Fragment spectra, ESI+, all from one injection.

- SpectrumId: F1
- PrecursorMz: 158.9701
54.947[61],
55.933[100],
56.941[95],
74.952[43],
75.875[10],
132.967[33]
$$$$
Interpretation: Reads as inorganic or metal-containing ion. Retention 21.3 min. Collision energy 20.

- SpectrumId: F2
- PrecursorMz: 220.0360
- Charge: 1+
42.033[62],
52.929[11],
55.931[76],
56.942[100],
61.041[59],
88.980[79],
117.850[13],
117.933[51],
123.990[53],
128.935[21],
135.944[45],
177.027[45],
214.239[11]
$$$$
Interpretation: Reads as inorganic or metal-containing ion. Retention 21.3 min. Collision energy 20.

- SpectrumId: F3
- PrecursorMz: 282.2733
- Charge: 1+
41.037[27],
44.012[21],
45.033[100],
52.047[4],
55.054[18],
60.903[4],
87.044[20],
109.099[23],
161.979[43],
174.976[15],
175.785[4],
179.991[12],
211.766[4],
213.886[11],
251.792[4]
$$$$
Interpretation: Fragments with one fitting formula: 55.054 C4H7+, 45.033 C2H5O+, 41.037 C3H5+. Retention 21.3 min. Collision energy 20.

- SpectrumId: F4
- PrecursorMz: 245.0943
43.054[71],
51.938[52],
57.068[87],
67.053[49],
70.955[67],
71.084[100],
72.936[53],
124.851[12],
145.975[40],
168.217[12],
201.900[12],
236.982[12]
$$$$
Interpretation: Fragments with one fitting formula: 71.084 C5H11+, 57.068 C4H9+, 43.054 C3H7+. Formula candidates: C18H13O+ 0.65. The spectrum may be mixed. Retention 21.3 min. Collision energy 20.

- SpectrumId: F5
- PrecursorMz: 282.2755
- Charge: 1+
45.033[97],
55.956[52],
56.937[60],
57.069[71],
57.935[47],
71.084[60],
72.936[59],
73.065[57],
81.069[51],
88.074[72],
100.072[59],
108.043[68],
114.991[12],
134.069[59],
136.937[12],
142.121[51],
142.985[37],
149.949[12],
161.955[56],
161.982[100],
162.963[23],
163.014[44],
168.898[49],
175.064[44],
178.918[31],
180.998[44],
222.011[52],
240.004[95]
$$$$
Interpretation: Best ion formula, uncertain: C18H36NO+. This scan alone may not settle the call. Much of the strong signal is not assigned to this ion. Retention 21.3 min. Collision energy 20.

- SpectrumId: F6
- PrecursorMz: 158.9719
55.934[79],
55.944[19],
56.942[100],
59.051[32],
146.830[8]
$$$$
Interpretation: Reads as inorganic or metal-containing ion. This scan alone may not settle the call. Retention 21.4 min. Collision energy 20.

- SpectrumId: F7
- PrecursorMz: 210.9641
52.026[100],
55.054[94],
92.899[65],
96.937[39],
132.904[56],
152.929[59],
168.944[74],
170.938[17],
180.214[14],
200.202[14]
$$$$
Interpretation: Reads as inorganic or metal-containing ion. Retention 21.4 min. Collision energy 20.

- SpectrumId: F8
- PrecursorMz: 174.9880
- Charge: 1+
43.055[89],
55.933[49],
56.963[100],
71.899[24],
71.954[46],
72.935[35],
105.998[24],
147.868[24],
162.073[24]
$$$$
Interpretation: Reads as inorganic or metal-containing ion. Retention 21.4 min. Collision energy 20.

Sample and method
Species: Homo sapiens
Instrument: Bruker TIMS tof MS
Material: urine
Extract: FASP filtrate
Sample metadata: chromatography: Reversed phase; Bruker Intensity Solo 1.8 C18-2 (2.1 × 100 mm 1.8 μm 90 Å); sample source: Urine; factor: Metabolite peak Area
Dataset: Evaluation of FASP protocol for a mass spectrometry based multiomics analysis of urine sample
